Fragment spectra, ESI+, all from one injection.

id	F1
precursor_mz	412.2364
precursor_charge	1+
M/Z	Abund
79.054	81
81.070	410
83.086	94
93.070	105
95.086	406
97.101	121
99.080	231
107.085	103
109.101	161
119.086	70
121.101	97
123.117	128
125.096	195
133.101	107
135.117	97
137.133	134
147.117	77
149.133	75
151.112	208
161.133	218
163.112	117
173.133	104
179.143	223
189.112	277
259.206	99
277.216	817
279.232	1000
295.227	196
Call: Tentative composition C18H38NO7S+. (p = 0.72). RT = 2.9 min.
Assigned peaks: 79.054 C6H7+; 81.070 C6H9+; 83.086 C6H11+; 93.070 C7H9+; 95.086 C7H11+; 97.101 C7H13+; 99.080 C6H11O+; 107.085 C8H11+; 109.101 C8H13+; 119.086 C9H11+; 121.101 C9H13+; 123.117 C9H15+; 125.096 C8H13O+; 133.101 C10H13+; 135.117 C10H15+; 137.133 C10H17+; 147.117 C11H15+; 149.133 C11H17+; 151.112 C10H15O+; 161.133 C12H17+; 163.112 C11H15O+; 173.133 C13H17+; 179.143 C12H19O+; 189.112 C9H17O4+

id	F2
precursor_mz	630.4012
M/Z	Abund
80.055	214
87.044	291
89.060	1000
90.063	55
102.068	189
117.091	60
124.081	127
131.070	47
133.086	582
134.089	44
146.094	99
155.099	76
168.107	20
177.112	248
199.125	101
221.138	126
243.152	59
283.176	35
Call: Fragments with one fitting formula: 117.091 C6H13O2+, 89.060 C4H9O2+, 87.044 C4H7O2+. Commonly read as 89.060 (polyethylene glycol unit), though other structures fit. No confident formula. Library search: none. RT = 3.6 min

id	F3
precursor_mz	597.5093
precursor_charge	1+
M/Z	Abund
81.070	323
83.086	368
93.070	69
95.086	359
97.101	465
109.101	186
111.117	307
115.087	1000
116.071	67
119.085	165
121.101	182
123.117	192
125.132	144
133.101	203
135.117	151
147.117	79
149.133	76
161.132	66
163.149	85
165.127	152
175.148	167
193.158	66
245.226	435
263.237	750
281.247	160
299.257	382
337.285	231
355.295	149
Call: Ion formula C36H69O6+; adduct and structure open. (p = 0.90). RT = 7.1 min.
Assigned peaks: 81.070 C6H9+; 83.086 C6H11+; 93.070 C7H9+; 95.086 C7H11+; 97.101 C7H13+; 109.101 C8H13+; 111.117 C8H15+; 119.085 C9H11+; 121.101 C9H13+; 123.117 C9H15+; 125.132 C9H17+; 133.101 C10H13+; 135.117 C10H15+; 147.117 C11H15+; 149.133 C11H17+; 161.132 C12H17+; 163.149 C12H19+; 165.127 C11H17O+; 175.148 C13H19+; 193.158 C13H21O+; 245.226 C18H29+; 263.237 C18H31O+; 281.247 C18H33O2+; 299.257 C18H35O3+

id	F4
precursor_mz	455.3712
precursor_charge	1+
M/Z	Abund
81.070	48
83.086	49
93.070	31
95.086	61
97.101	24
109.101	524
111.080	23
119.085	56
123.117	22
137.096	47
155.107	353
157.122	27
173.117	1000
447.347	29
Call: Formula candidates: C27H51O5+ 0.60. The first would be C27H50O5 as [M+H]+. Assuming C27H51O5+: fragment formulas: 173.117 C9H17O3+, 155.107 C9H15O2+, 137.096 C9H13O+, 119.085 C9H11+, 109.101 C8H13+, 95.086 C7H11+, 83.086 C6H11+, 81.070 C6H9+. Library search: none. RT = 6.9 min

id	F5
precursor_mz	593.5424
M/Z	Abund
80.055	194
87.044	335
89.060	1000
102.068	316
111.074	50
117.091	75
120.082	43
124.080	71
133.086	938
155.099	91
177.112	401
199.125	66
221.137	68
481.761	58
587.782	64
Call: Fragments with one fitting formula: 89.060 C4H9O2+, 87.044 C4H7O2+. Commonly read as 89.060 (polyethylene glycol unit), though other structures fit. No confident formula. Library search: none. RT = 3.6 min

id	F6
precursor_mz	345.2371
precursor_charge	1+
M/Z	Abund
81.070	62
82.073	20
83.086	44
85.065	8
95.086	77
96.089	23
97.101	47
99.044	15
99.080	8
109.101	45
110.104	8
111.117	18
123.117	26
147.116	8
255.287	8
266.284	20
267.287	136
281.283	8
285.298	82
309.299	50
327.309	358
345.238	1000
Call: Fragments with one fitting formula: 123.117 C9H15+, 111.117 C8H15+, 109.101 C8H13+, 97.101 C7H13+, 95.086 C7H11+, 83.086 C6H11+, 81.070 C6H9+. No confident formula. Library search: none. RT = 5.7 min

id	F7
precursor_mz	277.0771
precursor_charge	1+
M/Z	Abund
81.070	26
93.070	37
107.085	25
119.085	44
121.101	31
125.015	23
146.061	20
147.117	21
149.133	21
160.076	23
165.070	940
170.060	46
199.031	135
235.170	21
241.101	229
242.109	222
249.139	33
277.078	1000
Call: [M+H-H2O]+ of C19H15ClO; best candidate, uncertain: (2-Chlorophenyl)diphenylmethanol, OC(c1ccccc1)(c1ccccc1)c1ccccc1Cl. (p = 0.67). RT = 4.7 min.
Candidates for C19H15ClO [M+H-H2O]+, with the chance of each: (2-Chlorophenyl)diphenylmethanol, OC(c1ccccc1)(c1ccccc1)c1ccccc1Cl 0.67; (4-chlorophenyl)-diphenylmethanol, OC(c1ccccc1)(c1ccccc1)c1ccc(Cl)cc1 0.03; something else 0.30
Assigned peaks: 165.070 C13H9+; 199.031 C13H8Cl+ (C6H6 lost); 241.101 C19H13+ (HCl lost); 242.109 C19H14+•; 277.078 precursor

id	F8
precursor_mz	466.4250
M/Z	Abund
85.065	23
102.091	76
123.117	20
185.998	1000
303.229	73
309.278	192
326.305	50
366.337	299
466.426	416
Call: Ion formula C29H56NO3+; adduct and structure open. A better scan would help confirm this. Some main peaks are unassigned, so the spectrum may be mixed. RT = 5.9 min

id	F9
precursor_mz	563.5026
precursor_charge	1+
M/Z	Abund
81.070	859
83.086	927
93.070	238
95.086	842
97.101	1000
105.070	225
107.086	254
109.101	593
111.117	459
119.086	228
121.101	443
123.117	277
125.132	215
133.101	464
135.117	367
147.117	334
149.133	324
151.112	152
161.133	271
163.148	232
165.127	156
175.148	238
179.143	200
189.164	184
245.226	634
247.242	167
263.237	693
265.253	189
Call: C36H67O4+; most likely C36H68O5 as [M+H-H2O]+. No structure assigned. (p = 0.87). RT = 8.7 min.
Assigned peaks: 81.070 C6H9+; 83.086 C6H11+; 93.070 C7H9+; 95.086 C7H11+; 97.101 C7H13+; 105.070 C8H9+; 107.086 C8H11+; 109.101 C8H13+; 111.117 C8H15+; 119.086 C9H11+; 121.101 C9H13+; 123.117 C9H15+; 125.132 C9H17+; 133.101 C10H13+; 135.117 C10H15+; 147.117 C11H15+; 149.133 C11H17+; 151.112 C10H15O+; 161.133 C12H17+; 163.148 C12H19+; 165.127 C11H17O+; 175.148 C13H19+; 179.143 C12H19O+; 189.164 C14H21+; 245.226 C18H29+; 247.242 C18H31+; 263.237 C18H31O+; 265.253 C18H33O+

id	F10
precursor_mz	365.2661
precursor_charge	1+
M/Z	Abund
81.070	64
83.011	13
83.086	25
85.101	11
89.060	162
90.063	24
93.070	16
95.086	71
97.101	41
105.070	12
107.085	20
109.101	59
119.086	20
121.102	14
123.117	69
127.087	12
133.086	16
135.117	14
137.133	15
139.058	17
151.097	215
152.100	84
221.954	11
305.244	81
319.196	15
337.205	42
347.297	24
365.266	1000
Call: Mass differences fit C2H4O2 to 305.244. Fragments with one fitting formula: 137.133 C10H17+, 135.117 C10H15+, 133.086 C6H13O3+, 123.117 C9H15+, 121.102 C9H13+, 119.086 C9H11+, 109.101 C8H13+, 107.085 C8H11+, 105.070 C8H9+, 97.101 C7H13+, 95.086 C7H11+, 93.070 C7H9+, 89.060 C4H9O2+, 85.101 C6H13+, 83.086 C6H11+, 81.070 C6H9+. Commonly read as 89.060 (polyethylene glycol unit), though other structures fit. No confident formula. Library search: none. RT = 6.4 min

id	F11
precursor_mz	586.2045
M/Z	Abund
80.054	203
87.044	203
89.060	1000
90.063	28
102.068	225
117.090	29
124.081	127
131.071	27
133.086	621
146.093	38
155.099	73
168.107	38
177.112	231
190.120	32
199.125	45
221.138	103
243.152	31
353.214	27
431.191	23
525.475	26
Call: Fragments with one fitting formula: 133.086 C6H13O3+, 89.060 C4H9O2+, 87.044 C4H7O2+. Commonly read as 133.086 (polyethylene glycol unit), 89.060 (polyethylene glycol unit), though other structures fit. No confident formula. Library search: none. RT = 3.6 min

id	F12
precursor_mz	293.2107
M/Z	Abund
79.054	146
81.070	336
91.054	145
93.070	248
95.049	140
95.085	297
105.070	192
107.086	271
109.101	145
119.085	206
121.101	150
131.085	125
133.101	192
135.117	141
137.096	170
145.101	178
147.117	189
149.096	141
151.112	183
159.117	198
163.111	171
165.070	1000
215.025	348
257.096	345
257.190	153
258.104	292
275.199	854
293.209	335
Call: Ion formula C18H29O3+; adduct and structure open. (p = 0.99). RT = 3.3 min.
Assigned peaks: 79.054 C6H7+; 81.070 C6H9+; 91.054 C7H7+; 93.070 C7H9+; 95.049 C6H7O+; 95.085 C7H11+; 105.070 C8H9+; 107.086 C8H11+; 109.101 C8H13+; 119.085 C9H11+; 121.101 C9H13+; 131.085 C10H11+; 133.101 C10H13+; 135.117 C10H15+; 137.096 C9H13O+; 145.101 C11H13+; 147.117 C11H15+; 149.096 C10H13O+; 151.112 C10H15O+; 159.117 C12H15+; 163.111 C11H15O+; 257.190 C18H25O+ (2 H2O lost); 293.209 precursor

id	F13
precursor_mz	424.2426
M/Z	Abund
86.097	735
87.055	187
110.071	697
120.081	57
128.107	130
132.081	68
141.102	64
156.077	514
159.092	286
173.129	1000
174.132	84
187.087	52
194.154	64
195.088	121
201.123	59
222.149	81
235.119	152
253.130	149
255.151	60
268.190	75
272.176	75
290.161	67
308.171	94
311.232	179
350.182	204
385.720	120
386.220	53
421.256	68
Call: Fragments with one fitting formula: 159.092 C10H11N2+, 132.081 C9H10N+, 128.107 C7H14NO+, 120.081 C8H10N+, 87.055 C3H7N2O+, 86.097 C5H12N+. Commonly read as 159.092 (tryptophan immonium), 86.097 (leucine or isoleucine immonium), though other structures fit. No confident formula. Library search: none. RT = 2.7 min

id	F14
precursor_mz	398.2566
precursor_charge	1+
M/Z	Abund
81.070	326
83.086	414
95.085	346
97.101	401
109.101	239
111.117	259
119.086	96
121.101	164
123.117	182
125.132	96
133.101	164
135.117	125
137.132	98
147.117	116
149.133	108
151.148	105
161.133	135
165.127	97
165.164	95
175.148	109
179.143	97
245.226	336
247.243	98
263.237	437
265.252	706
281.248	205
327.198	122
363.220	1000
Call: Mass differences fit H2O + NH3 to 363.220. Fragments with one fitting formula: 165.164 C12H21+, 161.133 C12H17+, 151.148 C11H19+, 149.133 C11H17+, 147.117 C11H15+, 137.132 C10H17+, 135.117 C10H15+, 133.101 C10H13+, 125.132 C9H17+, 123.117 C9H15+, 121.101 C9H13+, 119.086 C9H11+, 111.117 C8H15+, 109.101 C8H13+, 97.101 C7H13+, 95.085 C7H11+, 83.086 C6H11+, 81.070 C6H9+. No confident formula. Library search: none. RT = 4.0 min

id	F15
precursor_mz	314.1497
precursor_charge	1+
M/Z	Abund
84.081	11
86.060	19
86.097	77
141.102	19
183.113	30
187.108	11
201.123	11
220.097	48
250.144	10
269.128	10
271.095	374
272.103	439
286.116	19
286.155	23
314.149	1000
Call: Mass differences fit C3H6 to 272.103. Formula candidates: C17H20N3O3+ 0.84. The first would be C17H19N3O3 as [M+H]+. Assuming C17H20N3O3+: peaks explained: 286.155 C16H20N3O2+, 272.103 C14H14N3O3+, 220.097 C12H14NO3+, 183.113 C9H15N2O2+, 141.102 C7H13N2O+, 86.097 C5H12N+, 86.060 C4H8NO+. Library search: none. RT = 2.5 min

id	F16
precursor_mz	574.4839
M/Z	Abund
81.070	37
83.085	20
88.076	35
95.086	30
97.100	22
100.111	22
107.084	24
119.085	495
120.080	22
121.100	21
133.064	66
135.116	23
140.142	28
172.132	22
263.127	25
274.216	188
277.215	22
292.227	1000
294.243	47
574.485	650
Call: Tentative composition C36H64NO4+. (p = 0.78). RT = 6.5 min.
Assigned peaks: 119.085 C9H11+; 133.064 C9H9O+; 274.216 C18H28NO+; 292.227 C18H30NO2+; 294.243 C18H32NO2+; 574.485 precursor

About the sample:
Source: Homo sapiens
MS platform: Q Exactive
Study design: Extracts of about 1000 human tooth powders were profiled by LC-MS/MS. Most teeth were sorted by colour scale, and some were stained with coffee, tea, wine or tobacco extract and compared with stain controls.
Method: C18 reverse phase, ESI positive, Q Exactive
Material: tooth powder
Clinical group: no disease reported
Extract: methanol-water (1:1)
Project: phase2 1000 teeth
Keywords: Teeth, Stains
Repository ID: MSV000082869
